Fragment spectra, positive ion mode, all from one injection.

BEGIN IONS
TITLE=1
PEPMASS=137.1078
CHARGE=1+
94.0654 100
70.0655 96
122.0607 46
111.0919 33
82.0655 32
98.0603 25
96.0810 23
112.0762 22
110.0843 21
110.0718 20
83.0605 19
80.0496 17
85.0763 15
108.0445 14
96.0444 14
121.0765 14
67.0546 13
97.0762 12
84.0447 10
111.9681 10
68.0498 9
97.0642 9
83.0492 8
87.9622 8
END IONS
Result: Best ion formula, uncertain: C8H13N2+. (p = 0.80). RT 38 s.
Annotated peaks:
- 67.0546 C5H7+
- 68.0498 C4H6N+
- 70.0655 C4H8N+
- 80.0496 C5H6N+
- 82.0655 C5H8N+
- 83.0605 C4H7N2+
- 85.0763 C4H9N2+
- 94.0654 C6H8N+
- 96.0810 C6H10N+
- 97.0762 C5H9N2+
- 111.0919 C6H11N2+
- 121.0765 C7H9N2+

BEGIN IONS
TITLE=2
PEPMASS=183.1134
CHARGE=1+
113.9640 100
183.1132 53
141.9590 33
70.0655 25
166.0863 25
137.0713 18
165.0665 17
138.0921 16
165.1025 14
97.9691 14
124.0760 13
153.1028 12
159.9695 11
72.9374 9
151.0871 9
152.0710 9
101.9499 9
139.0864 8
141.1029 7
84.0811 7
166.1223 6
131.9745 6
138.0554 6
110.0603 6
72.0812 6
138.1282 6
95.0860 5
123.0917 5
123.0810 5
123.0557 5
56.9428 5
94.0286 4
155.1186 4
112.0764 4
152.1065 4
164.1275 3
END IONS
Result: Best ion formula, uncertain: C9H15N2O2+. This scan alone may not settle the call. RT 35 s.

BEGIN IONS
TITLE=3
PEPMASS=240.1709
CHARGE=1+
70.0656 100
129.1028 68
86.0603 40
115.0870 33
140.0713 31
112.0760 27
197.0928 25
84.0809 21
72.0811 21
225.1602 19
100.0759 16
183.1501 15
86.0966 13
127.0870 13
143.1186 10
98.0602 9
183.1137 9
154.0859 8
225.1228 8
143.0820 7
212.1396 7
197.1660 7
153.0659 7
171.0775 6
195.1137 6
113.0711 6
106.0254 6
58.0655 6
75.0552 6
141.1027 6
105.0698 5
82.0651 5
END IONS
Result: Best ion formula, uncertain: C12H22N3O2+. (p = 0.51). RT 38 s.
Annotated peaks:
- 58.0655 C3H8N+
- 70.0656 C4H8N+
- 72.0811 C4H10N+
- 75.0552 C2H7N2O+
- 82.0651 C5H8N+
- 84.0809 C5H10N+
- 86.0603 C4H8NO+
- 86.0966 C5H12N+
- 98.0602 C5H8NO+
- 100.0759 C5H10NO+
- 105.0698 C8H9+
- 112.0760 C6H10NO+
- 113.0711 C5H9N2O+
- 115.0870 C5H11N2O+
- 127.0870 C6H11N2O+
- 129.1028 C6H13N2O+
- 140.0713 C7H10NO2+
- 141.1027 C7H13N2O+
- 143.0820 C6H11N2O2+
- 143.1186 C7H15N2O+
- 153.0659 C7H9N2O2+
- 154.0859 C8H12NO2+
- 183.1137 C9H15N2O2+
- 183.1501 C10H19N2O+
- 195.1137 C10H15N2O2+
- 197.1660 C11H21N2O+
- 212.1396 C10H18N3O2+

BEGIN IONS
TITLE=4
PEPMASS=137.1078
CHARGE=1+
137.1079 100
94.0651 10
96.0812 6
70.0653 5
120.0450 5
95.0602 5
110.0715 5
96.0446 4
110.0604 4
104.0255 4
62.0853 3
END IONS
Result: Best ion formula, uncertain: C8H13N2+. (p = 0.78). RT 38 s.
Annotated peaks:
- 70.0653 C4H8N+
- 94.0651 C6H8N+
- 95.0602 C5H7N2+
- 96.0812 C6H10N+
- 137.1079 C8H13N2+ precursor

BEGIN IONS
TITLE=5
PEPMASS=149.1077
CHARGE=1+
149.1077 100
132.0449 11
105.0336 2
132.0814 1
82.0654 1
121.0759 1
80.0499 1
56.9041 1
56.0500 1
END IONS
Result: Best ion formula, uncertain: C9H13N2+. RT 37 s.

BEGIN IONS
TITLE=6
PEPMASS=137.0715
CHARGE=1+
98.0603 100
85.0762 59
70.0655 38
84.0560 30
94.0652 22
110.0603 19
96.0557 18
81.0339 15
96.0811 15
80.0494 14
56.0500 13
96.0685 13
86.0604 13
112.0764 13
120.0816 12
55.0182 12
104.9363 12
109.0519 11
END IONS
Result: Best ion formula, uncertain: C7H9N2O+. (p = 0.72). RT 35 s.
Annotated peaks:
- 55.0182 C3H3O+
- 56.0500 C3H6N+
- 70.0655 C4H8N+
- 80.0494 C5H6N+
- 81.0339 C5H5O+
- 94.0652 C6H8N+
- 98.0603 C5H8NO+
- 109.0519 C6H7NO+•
- 110.0603 C6H8NO+

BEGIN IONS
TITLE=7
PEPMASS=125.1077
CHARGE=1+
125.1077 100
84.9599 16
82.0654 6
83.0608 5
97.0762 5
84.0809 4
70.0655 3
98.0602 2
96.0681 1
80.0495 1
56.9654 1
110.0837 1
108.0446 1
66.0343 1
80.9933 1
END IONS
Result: Best ion formula, uncertain: C7H13N2+. (p = 0.61). RT 36 s.
Annotated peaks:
- 66.0343 C4H4N+
- 70.0655 C4H8N+
- 80.0495 C5H6N+
- 82.0654 C5H8N+
- 83.0608 C4H7N2+
- 84.0809 C5H10N+
- 97.0762 C5H9N2+
- 125.1077 C7H13N2+ precursor

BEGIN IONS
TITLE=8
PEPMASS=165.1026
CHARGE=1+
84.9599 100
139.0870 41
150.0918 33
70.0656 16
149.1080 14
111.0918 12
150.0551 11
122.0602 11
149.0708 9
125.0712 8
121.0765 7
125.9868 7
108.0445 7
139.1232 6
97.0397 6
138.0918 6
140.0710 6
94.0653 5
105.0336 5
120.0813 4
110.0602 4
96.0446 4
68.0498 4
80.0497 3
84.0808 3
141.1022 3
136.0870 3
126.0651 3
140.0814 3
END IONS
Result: Best ion formula, uncertain: C9H13N2O+. RT 37 s.

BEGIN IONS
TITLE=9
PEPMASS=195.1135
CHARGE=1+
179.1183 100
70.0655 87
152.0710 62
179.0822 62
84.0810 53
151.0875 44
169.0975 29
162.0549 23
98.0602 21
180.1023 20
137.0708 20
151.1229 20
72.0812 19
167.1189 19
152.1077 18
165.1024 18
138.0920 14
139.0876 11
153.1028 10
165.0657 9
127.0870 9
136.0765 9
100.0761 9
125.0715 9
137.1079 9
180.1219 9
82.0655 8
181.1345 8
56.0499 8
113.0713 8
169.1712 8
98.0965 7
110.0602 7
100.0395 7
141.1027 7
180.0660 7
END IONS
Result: Best ion formula, uncertain: C10H15N2O2+. This scan alone may not settle the call. (p = 0.72). RT 40 s.
Structure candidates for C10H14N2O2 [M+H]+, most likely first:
- O=C1C2CCCN2C(=O)C2CCCN12: 0.17
- not listed: 0.83
Annotated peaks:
- 56.0499 C3H6N+
- 70.0655 C4H8N+
- 72.0812 C4H10N+
- 82.0655 C5H8N+
- 84.0810 C5H10N+
- 98.0602 C5H8NO+
- 98.0965 C6H12N+
- 100.0395 C4H6NO2+
- 100.0761 C5H10NO+
- 110.0602 C6H8NO+
- 113.0713 C5H9N2O+
- 125.0715 C6H9N2O+
- 127.0870 C6H11N2O+
- 136.0765 C8H10NO+
- 137.0708 C7H9N2O+
- 137.1079 C8H13N2+
- 138.0920 C8H12NO+
- 139.0876 C7H11N2O+
- 141.1027 C7H13N2O+
- 151.0875 C8H11N2O+
- 151.1229 C9H15N2+
- 152.0710 C8H10NO2+
- 152.1077 C9H14NO+
- 153.1028 C8H13N2O+
- 165.0657 C8H9N2O2+
- 165.1024 C9H13N2O+
- 167.1189 C9H15N2O+
- 169.0975 C8H13N2O2+
- 179.0822 C9H11N2O2+

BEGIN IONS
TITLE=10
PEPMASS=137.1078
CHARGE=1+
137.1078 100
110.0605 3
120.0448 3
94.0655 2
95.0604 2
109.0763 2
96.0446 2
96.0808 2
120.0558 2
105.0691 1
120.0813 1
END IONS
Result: Best ion formula, uncertain: C8H13N2+. RT 37 s.

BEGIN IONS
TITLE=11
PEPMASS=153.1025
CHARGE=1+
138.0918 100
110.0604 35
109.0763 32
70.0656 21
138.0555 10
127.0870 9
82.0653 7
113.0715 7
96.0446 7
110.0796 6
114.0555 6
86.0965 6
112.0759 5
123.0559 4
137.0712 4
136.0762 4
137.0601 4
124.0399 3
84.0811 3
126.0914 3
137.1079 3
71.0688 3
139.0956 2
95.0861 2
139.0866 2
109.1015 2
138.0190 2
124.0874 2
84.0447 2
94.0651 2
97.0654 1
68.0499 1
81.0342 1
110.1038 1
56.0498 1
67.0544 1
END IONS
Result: Ion formula C8H13N2O+; adduct and structure open. RT 39 s.

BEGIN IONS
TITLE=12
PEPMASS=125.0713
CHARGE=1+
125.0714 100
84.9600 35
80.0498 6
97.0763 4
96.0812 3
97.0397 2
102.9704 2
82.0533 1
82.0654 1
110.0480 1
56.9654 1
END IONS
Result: Best ion formula, uncertain: C6H9N2O+. RT 40 s.

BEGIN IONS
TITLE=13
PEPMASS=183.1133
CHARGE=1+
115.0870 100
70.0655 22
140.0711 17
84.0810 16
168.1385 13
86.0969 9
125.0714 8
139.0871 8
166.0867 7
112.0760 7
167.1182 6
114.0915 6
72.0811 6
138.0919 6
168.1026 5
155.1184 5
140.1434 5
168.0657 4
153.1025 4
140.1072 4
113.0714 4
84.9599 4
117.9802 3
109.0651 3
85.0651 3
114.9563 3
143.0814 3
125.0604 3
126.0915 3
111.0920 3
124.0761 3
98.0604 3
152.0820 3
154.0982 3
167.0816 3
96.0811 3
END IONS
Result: Likely formula C9H14N2O2 ([M+H]+, ion C9H15N2O2+). (p = 0.75). RT 38 s.
Annotated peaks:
- 70.0655 C4H8N+
- 72.0811 C4H10N+
- 84.0810 C5H10N+
- 86.0969 C5H12N+
- 112.0760 C6H10NO+
- 114.0915 C6H12NO+
- 115.0870 C5H11N2O+
- 125.0714 C6H9N2O+
- 138.0919 C8H12NO+
- 139.0871 C7H11N2O+
- 140.0711 C7H10NO2+
- 155.1184 C8H15N2O+
- 166.0867 C9H12NO2+

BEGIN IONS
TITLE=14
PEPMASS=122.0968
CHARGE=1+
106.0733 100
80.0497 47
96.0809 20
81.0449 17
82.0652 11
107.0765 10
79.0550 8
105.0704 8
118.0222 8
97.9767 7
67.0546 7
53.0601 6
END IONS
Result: Likely formula C8H11N ([M+H]+, ion C8H12N+). Some main peaks are unassigned, so the spectrum may be mixed. RT 41 s.

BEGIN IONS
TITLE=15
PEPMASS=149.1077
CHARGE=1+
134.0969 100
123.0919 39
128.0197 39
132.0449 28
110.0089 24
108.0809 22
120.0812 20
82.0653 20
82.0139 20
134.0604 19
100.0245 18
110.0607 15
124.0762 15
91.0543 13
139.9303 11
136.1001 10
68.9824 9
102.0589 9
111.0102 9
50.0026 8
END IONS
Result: Ion formula C9H13N2+; adduct and structure open. RT 39 s.

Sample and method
Organism or sample type: Homo sapiens
Mass spectrometer: Q Exactive
Sample: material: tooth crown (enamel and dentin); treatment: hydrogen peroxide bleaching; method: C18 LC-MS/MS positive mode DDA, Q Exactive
Data set: phase 3 300 human teeth samples
